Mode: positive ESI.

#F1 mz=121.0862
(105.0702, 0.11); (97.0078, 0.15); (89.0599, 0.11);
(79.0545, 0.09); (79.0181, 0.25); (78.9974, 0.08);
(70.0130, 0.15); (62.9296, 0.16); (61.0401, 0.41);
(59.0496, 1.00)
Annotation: Likely formula C5H12O3 ([M+H]+, ion C5H13O3+). Elutes at 25 s.

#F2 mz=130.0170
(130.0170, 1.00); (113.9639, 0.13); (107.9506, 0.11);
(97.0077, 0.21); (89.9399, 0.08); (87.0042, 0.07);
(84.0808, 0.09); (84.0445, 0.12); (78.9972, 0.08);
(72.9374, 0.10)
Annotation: No confident formula. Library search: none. Elutes at 22 s.

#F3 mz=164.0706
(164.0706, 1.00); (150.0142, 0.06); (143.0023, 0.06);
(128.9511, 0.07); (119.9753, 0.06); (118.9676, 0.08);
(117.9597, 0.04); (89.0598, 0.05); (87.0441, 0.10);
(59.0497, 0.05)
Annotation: Likely formula C9H9NO2 ([M+H]+, ion C9H10NO2+). Elutes at 16 s.

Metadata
Instrument: Q Exactive
Study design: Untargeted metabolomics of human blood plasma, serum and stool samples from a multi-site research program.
Run type: standard
Data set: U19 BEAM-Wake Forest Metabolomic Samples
Keywords: Serum, Plasma, Fecal
